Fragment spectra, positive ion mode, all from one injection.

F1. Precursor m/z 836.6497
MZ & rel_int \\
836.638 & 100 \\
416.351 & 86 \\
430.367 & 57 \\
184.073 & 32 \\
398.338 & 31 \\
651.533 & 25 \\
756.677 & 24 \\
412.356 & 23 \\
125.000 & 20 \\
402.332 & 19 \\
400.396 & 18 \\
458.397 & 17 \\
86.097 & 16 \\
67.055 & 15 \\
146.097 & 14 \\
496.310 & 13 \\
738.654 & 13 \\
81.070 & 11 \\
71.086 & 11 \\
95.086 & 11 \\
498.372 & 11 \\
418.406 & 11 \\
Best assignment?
Fragments with one fitting formula: 146.097 C10H12N+, 95.086 C7H11+, 86.097 C5H12N+, 81.070 C6H9+, 71.086 C5H11+, 67.055 C5H7+. tR 3.6 min.

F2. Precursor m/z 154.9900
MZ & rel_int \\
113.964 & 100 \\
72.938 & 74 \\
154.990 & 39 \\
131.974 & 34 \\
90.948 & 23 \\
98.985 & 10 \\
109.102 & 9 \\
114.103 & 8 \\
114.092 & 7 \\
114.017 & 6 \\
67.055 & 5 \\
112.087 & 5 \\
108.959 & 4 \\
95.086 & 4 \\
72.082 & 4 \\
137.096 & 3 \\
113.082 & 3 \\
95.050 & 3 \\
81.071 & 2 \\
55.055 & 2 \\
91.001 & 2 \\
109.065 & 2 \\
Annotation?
Likely inorganic or metal-containing ion. tR 3.6 min.

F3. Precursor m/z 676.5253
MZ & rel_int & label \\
535.509 & 100 & C35H67O3+ (loss of C2H8NO4P) \\
57.071 & 48 & C4H9+ \\
71.086 & 33 & C5H11+ \\
85.102 & 23 & C6H13+ \\
69.070 & 20 & C5H9+ \\
184.074 & 19 & C5H15NO4P+ \\
55.055 & 16 & C4H7+ \\
57.034 & 15 & C3H5O+ \\
83.086 & 15 & C6H11+ \\
97.102 & 13 & C7H13+ \\
81.070 & 11 & C6H9+ \\
95.086 & 9 & C7H11+ \\
67.055 & 8 & C5H7+ \\
292.299 & 8 &  \\
86.097 & 5 & C5H12N+ \\
79.055 & 5 & C6H7+ \\
111.117 & 4 & C8H15+ \\
98.984 & 4 & H4O4P+ \\
109.102 & 4 & C8H13+ \\
125.000 & 4 &  \\
93.070 & 4 &  \\
121.102 & 4 &  \\
Identity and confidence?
Tentative composition C37H75NO7P+. tR 3.6 min.

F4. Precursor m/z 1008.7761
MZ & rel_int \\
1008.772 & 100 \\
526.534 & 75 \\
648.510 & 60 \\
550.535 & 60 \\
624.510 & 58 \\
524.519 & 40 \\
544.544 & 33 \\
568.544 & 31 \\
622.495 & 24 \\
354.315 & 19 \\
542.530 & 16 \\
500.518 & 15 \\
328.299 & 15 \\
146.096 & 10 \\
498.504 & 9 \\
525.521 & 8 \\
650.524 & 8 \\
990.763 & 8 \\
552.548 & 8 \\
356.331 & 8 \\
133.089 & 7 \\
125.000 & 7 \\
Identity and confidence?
Fragments with one fitting formula: 146.096 C10H12N+. tR 3.5 min.

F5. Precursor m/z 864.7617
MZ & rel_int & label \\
444.380 & 100 &  \\
426.367 & 51 &  \\
81.070 & 38 & C6H9+ \\
95.086 & 36 & C7H11+ \\
67.055 & 33 & C5H7+ \\
573.488 & 32 &  \\
551.502 & 24 &  \\
93.070 & 22 & C7H9+ \\
524.355 & 22 &  \\
261.221 & 21 & C18H29O+ \\
784.684 & 21 & C50H90NO5+ (loss of C3H12O2) \\
184.073 & 20 & C9H12O4+• \\
71.086 & 20 & C5H11+ \\
79.055 & 19 & C6H7+ \\
766.673 & 19 & C50H88NO4+ (loss of C3H14O3) \\
69.071 & 17 & C5H9+ \\
591.496 & 17 &  \\
109.101 & 15 & C8H13+ \\
83.086 & 14 & C6H11+ \\
598.389 & 13 &  \\
125.000 & 13 &  \\
146.096 & 12 &  \\
What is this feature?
Tentative composition C53H102NO7+. tR 3.5 min.

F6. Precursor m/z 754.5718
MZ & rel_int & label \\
613.555 & 100 & C41H73O3+ (loss of C2H8NO4P) \\
57.071 & 64 & C4H9+ \\
71.086 & 54 & C5H11+ \\
85.102 & 33 & C6H13+ \\
57.034 & 24 & C3H5O+ \\
316.299 & 17 &  \\
69.070 & 14 & C5H9+ \\
81.070 & 11 & C6H9+ \\
67.055 & 11 & C5H7+ \\
334.310 & 11 & C22H40NO+ \\
55.055 & 10 & C4H7+ \\
83.086 & 9 & C6H11+ \\
95.086 & 9 & C7H11+ \\
91.055 & 9 & C7H7+ \\
414.277 & 7 & C22H41NO4P+ \\
93.070 & 7 & C7H9+ \\
97.102 & 7 & C7H13+ \\
79.055 & 7 & C6H7+ \\
361.273 & 6 &  \\
754.576 & 6 & C43H81NO7P+ precursor \\
296.294 & 5 & C19H38NO+ \\
344.331 & 5 & C24H42N+ \\
Identity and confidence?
Ion C43H81NO7P+, likely [M+H]+ of C43H80NO7P; structure open. tR 3.5 min.

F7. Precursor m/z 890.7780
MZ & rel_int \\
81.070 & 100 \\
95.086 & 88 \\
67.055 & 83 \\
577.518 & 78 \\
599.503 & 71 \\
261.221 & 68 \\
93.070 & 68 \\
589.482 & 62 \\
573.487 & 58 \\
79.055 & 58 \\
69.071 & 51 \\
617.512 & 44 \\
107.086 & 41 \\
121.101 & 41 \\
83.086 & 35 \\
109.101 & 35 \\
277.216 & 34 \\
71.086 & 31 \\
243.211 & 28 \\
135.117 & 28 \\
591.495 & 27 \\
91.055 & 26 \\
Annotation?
Fragments with one fitting formula: 135.117 C10H15+, 121.101 C9H13+, 109.101 C8H13+, 107.086 C8H11+, 95.086 C7H11+, 93.070 C7H9+, 91.055 C7H7+, 83.086 C6H11+, 81.070 C6H9+, 79.055 C6H7+, 71.086 C5H11+, 69.071 C5H9+, 67.055 C5H7+. Commonly read as 91.055 (benzyl or tropylium), though other structures fit. tR 3.5 min.

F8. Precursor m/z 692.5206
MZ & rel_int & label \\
551.502 & 100 &  \\
57.071 & 34 & C4H9+ \\
71.086 & 24 & C5H11+ \\
95.086 & 21 & C7H11+ \\
184.073 & 21 & C5H15NO4P+ \\
282.279 & 21 & C18H36NO+ \\
85.102 & 15 & C6H13+ \\
81.070 & 14 & C6H9+ \\
83.086 & 13 & C6H11+ \\
67.055 & 12 & C5H7+ \\
69.071 & 11 & C5H9+ \\
109.101 & 9 & C8H13+ \\
55.055 & 8 & C4H7+ \\
313.274 & 7 & C19H37O3+ \\
86.097 & 7 & C5H12N+ \\
56.050 & 5 & C3H6N+ \\
97.102 & 5 & C7H13+ \\
123.117 & 4 & C9H15+ \\
125.000 & 4 &  \\
239.237 & 3 &  \\
79.055 & 3 &  \\
57.034 & 3 &  \\
Best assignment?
The ion is C37H75NO8P+. tR 3.6 min.

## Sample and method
Acquired on: Q Exactive Plus
Study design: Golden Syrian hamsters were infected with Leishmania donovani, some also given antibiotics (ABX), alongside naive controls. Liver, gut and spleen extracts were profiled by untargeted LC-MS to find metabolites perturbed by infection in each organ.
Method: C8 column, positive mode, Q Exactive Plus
Run type: standard
Project: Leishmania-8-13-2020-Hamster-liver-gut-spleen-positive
